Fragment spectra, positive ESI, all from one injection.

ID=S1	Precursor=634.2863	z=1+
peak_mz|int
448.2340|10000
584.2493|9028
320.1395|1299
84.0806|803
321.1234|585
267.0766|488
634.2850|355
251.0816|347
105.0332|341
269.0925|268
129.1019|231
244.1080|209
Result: Ion formula probably C31H41N5NaO8+. This ion alone may not settle the call. Confidence 0.52. Elutes at 366 s.
Assigned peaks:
- 84.0806: C5H10N+
- 267.0766: C15H11N2O3+
- 320.1395: C19H18N3O2+
- 321.1234: C19H17N2O3+
- 634.2850: precursor

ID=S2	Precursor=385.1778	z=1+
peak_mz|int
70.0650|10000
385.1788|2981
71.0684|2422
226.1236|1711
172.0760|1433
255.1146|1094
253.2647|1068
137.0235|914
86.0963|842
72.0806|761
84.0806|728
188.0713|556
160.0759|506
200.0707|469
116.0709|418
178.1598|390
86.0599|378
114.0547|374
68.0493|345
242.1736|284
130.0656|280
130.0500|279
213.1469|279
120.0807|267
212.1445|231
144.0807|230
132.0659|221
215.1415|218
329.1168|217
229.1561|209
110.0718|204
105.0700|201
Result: Low-mass fragments fit 86.0963 C5H12N+, 84.0806 C5H10N+, 72.0806 C4H10N+, 70.0650 C4H8N+. Commonly read as 70.0650 (proline immonium), though other structures fit. No formula scored well. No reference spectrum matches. Elutes at 366 s.

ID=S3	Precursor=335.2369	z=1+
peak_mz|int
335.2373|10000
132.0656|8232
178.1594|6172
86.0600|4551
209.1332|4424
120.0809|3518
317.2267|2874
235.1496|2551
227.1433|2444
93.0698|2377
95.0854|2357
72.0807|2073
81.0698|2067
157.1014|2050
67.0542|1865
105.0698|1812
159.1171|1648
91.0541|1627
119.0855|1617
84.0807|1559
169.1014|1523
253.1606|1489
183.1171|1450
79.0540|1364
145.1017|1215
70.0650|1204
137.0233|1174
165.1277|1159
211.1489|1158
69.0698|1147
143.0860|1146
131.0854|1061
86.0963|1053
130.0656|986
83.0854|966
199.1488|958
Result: Precursor loses H2O to 317.2267. Low-mass fragments fit 169.1014 C13H13+, 165.1277 C11H17O+, 159.1171 C12H15+, 157.1014 C12H13+, 145.1017 C11H13+, 143.0860 C11H11+, 132.0656 C5H10NO3+, 131.0854 C10H11+, 130.0656 C9H8N+, 120.0809 C8H10N+, 119.0855 C9H11+, 105.0698 C8H9+, 95.0854 C7H11+, 93.0698 C7H9+, 91.0541 C7H7+, 86.0963 C5H12N+, 86.0600 C4H8NO+, 84.0807 C5H10N+, 83.0854 C6H11+, 81.0698 C6H9+, 79.0540 C6H7+, 72.0807 C4H10N+, 70.0650 C4H8N+, 69.0698 C5H9+, 67.0542 C5H7+. Commonly read as 120.0809 (phenylalanine immonium), 91.0541 (benzyl or tropylium), 84.0807 (lysine or pipecolate immonium), though other structures fit. No formula scored well. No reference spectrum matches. Elutes at 362 s.

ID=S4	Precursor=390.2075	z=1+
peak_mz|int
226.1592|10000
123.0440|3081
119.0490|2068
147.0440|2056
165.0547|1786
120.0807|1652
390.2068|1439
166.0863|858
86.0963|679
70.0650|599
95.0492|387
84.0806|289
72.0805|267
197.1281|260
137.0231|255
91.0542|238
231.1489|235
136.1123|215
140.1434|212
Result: Ion formula probably C25H28NO3+. Confidence 0.79. Elutes at 361 s.
Assigned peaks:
- 70.0650: C4H8N+
- 86.0963: C5H12N+
- 119.0490: C8H7O+
- 120.0807: C8H10N+
- 123.0440: C7H7O2+
- 147.0440: C9H7O2+
- 165.0547: C9H9O3+
- 166.0863: C9H12NO2+
- 226.1592: C16H20N+
- 390.2068: precursor

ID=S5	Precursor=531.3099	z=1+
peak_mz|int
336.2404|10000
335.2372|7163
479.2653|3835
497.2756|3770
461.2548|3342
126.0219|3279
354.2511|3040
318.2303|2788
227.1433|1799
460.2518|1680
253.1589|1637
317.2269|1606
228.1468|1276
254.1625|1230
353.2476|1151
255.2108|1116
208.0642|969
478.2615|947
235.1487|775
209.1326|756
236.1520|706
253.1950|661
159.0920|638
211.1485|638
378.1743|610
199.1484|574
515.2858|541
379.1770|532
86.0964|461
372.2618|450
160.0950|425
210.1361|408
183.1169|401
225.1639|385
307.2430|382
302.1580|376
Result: Ion C26H47N2O7S+, likely [M+NH4]+ of C26H43NO7S; structure open. Class: Steroids and steroid derivatives. Confidence 0.82. Elutes at 362 s.
Possible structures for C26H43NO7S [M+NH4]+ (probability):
- 7-oxo-taurodeoxycholate, CC(CCC(=O)NCCS(=O)(=O)O)C1CCC2C3C(=O)CC4CC(O)CCC4(C)C3CC(O)C12C, p=0.33
- none of these, p=0.67
Assigned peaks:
- 86.0964: C5H12N+
- 126.0219: C2H8NO3S+
- 159.0920: C10H11N2+
- 183.1169: C14H15+
- 199.1484: C15H19+
- 208.0642: C7H14NO4S+
- 211.1485: C16H19+
- 227.1433: C16H19O+
- 235.1487: C18H19+
- 253.1950: C19H25+
- 254.1625: C13H22N2O3+•
- 255.2108: C19H27+
- 318.2303: C19H30N2O2+•
- 336.2404: C19H32N2O3+•
- 354.2511: C19H34N2O4+•
- 460.2518: C26H38NO4S+
- 478.2615: C26H40NO5S+

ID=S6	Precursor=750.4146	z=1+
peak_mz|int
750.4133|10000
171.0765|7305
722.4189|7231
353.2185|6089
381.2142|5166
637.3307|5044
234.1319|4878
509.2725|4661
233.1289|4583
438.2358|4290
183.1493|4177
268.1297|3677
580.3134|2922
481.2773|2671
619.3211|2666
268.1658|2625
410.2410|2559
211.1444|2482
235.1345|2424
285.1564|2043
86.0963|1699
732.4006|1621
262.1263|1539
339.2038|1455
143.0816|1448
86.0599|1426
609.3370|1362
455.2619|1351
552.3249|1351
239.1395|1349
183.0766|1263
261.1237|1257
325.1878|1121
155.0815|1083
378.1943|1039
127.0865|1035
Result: Precursor loses CO to 722.4189. Low-mass fragments fit 171.0765 C7H11N2O3+, 155.0815 C7H11N2O2+, 143.0816 C6H11N2O2+, 127.0865 C6H11N2O+, 86.0963 C5H12N+, 86.0599 C4H8NO+. Commonly read as 86.0963 (leucine or isoleucine immonium), though other structures fit. No formula scored well. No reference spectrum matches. Elutes at 362 s.

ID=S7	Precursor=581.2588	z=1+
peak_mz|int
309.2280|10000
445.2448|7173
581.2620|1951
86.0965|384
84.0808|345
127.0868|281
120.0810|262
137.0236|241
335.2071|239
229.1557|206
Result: Candidate ion formulas, none certain: C28H38N4NaO8+ 0.13. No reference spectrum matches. Elutes at 358 s.

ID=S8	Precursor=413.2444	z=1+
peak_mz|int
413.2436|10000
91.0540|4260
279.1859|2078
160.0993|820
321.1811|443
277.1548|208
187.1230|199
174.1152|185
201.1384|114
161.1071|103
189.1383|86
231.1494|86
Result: Candidate ion formulas, none certain: C24H33N2O4+ 0.85. The first would be C24H32N2O4 as [M+H]+. Assuming C24H33N2O4+: peaks explained: 321.1811 C17H25N2O4+, 279.1859 C19H23N2+, 277.1548 C15H21N2O3+, 187.1230 C12H15N2+, 91.0540 C7H7+. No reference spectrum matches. Elutes at 359 s.

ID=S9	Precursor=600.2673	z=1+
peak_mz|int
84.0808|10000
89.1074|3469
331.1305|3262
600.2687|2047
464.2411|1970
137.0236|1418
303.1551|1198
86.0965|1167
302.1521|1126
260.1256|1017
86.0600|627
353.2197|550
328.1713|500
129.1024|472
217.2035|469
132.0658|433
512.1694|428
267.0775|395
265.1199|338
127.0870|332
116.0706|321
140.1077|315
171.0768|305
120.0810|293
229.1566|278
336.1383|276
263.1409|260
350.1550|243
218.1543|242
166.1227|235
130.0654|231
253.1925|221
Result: Low-mass fragments fit 89.1074 C4H13N2+, 86.0965 C5H12N+, 86.0600 C4H8NO+, 84.0808 C5H10N+. Commonly read as 84.0808 (lysine or pipecolate immonium), though other structures fit. No formula scored well. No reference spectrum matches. Elutes at 364 s.

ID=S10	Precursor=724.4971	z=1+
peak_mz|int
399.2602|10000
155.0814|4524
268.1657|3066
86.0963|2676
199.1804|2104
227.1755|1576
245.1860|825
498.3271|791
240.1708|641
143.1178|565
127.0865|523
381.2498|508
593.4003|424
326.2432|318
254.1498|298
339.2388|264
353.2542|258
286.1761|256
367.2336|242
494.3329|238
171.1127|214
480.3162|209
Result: Low-mass fragments fit 155.0814 C7H11N2O2+, 143.1178 C7H15N2O+, 127.0865 C6H11N2O+, 86.0963 C5H12N+. Commonly read as 86.0963 (leucine or isoleucine immonium), though other structures fit. No formula scored well. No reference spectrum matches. Elutes at 359 s.

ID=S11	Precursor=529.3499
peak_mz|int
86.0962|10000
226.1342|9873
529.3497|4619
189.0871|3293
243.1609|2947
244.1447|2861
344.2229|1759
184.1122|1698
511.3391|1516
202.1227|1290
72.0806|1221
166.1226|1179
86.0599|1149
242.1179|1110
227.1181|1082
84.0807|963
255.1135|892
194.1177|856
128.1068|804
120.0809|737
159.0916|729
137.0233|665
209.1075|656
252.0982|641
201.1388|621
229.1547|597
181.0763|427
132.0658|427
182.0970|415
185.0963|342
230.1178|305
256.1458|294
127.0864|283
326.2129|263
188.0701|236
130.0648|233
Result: Ion C28H45N6O4+, likely [M+H]+ of C28H44N6O4; structure open. Confidence 0.76. Elutes at 365 s.
Assigned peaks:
- 72.0806: C4H10N+
- 84.0807: C5H10N+
- 86.0599: C4H8NO+
- 86.0962: C5H12N+
- 120.0809: C8H10N+
- 128.1068: C7H14NO+
- 132.0658: C5H10NO3+
- 137.0233: C7H5O3+
- 159.0916: C10H11N2+
- 166.1226: C10H16NO+
- 181.0763: C12H9N2+
- 182.0970: C13H12N+
- 184.1122: C13H14N+
- 189.0871: C7H13N2O4+
- 194.1177: C11H16NO2+
- 201.1388: C13H17N2+
- 202.1227: C13H16NO+
- 209.1075: C14H13N2+
- 226.1342: C14H16N3+
- 227.1181: C14H15N2O+
- 229.1547: C11H21N2O3+
- 242.1179: C15H16NO2+
- 243.1609: C14H19N4+
- 244.1447: C14H18N3O+
- 252.0982: C11H14N3O4+
- 255.1135: C15H15N2O2+
- 344.2229: C21H30NO3+
- 511.3391: C28H43N6O3+
- 529.3497: precursor

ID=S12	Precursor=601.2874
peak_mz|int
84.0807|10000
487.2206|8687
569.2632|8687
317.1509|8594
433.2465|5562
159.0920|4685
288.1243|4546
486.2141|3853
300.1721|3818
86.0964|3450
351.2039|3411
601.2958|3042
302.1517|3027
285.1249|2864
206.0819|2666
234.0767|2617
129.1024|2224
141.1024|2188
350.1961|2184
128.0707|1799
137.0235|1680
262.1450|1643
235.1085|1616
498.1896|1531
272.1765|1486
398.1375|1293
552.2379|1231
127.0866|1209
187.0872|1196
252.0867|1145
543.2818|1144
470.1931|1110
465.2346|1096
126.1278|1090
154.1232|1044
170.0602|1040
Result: Low-mass fragments fit 159.0920 C10H11N2+, 154.1232 C9H16NO+, 141.1024 C7H13N2O+, 129.1024 C6H13N2O+, 128.0707 C6H10NO2+, 127.0866 C6H11N2O+, 126.1278 C8H16N+, 86.0964 C5H12N+, 84.0807 C5H10N+. Commonly read as 159.0920 (tryptophan immonium), 86.0964 (leucine or isoleucine immonium), 84.0807 (lysine or pipecolate immonium), though other structures fit. No formula scored well. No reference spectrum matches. Elutes at 360 s.

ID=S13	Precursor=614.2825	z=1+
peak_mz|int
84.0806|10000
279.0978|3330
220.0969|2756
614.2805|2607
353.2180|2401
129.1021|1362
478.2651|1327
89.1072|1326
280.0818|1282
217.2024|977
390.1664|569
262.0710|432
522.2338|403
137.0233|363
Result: Low-mass fragments fit 129.1021 C6H13N2O+, 89.1072 C4H13N2+, 84.0806 C5H10N+. Commonly read as 84.0806 (lysine or pipecolate immonium), though other structures fit. Candidate ion formulas, none certain: C30H40N5O9+ 0.13. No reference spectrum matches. Elutes at 366 s.

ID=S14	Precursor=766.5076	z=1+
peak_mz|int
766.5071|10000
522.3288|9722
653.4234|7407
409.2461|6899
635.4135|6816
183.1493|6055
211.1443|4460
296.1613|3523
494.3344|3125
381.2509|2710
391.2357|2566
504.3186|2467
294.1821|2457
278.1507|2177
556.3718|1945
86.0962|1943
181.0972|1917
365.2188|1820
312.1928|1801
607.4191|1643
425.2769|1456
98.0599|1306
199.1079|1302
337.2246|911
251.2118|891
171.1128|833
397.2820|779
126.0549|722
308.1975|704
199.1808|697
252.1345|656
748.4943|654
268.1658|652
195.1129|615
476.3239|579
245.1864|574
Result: Ion C38H68N7O9+, likely [M+H]+ of C38H67N7O9; structure open. Confidence 0.79. Elutes at 362 s.
Assigned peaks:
- 86.0962: C5H12N+
- 98.0599: C5H8NO+
- 126.0549: C6H8NO2+
- 171.1128: C8H15N2O2+
- 181.0972: C9H13N2O2+
- 183.1493: C10H19N2O+
- 195.1129: C10H15N2O2+
- 199.1079: C9H15N2O3+
- 199.1808: C11H23N2O+
- 211.1443: C11H19N2O2+
- 245.1864: C12H25N2O3+
- 251.2118: C15H27N2O+
- 252.1345: C12H18N3O3+
- 268.1658: C13H22N3O3+
- 278.1507: C14H20N3O3+
- 294.1821: C15H24N3O3+
- 308.1975: C16H26N3O3+
- 365.2188: C18H29N4O4+
- 397.2820: C20H37N4O4+
- 425.2769: C21H37N4O5+
- 522.3288: C26H44N5O6+
- 556.3718: C27H50N5O7+
- 653.4234: C32H57N6O8+
- 748.4943: C38H66N7O8+
- 766.5071: precursor

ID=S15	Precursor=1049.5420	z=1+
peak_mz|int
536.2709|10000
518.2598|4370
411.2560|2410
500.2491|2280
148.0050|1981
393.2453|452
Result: The ion is C52H86N2NaO14S2+. Elutes at 364 s.

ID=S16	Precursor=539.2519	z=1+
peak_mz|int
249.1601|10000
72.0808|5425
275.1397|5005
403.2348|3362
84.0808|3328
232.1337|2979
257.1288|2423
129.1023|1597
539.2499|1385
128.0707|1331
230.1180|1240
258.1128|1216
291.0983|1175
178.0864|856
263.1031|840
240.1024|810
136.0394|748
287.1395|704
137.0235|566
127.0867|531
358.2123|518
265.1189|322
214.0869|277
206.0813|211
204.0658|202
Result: Low-mass fragments fit 129.1023 C6H13N2O+, 128.0707 C6H10NO2+, 127.0867 C6H11N2O+, 84.0808 C5H10N+, 72.0808 C4H10N+. Commonly read as 84.0808 (lysine or pipecolate immonium), though other structures fit. Candidate ion formulas, none certain: C28H35N4O7+ 0.08. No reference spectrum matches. Elutes at 363 s.

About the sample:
Organism or sample type: Burkholderia
Mass spectrometer: Orbitrap ID-X
Study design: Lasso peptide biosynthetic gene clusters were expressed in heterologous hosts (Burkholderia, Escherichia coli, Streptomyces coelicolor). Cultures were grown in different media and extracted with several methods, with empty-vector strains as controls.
Run details: method: Orbitrap ID-X LC-MS/MS; medium: 2S4G; extract: butanol
Title: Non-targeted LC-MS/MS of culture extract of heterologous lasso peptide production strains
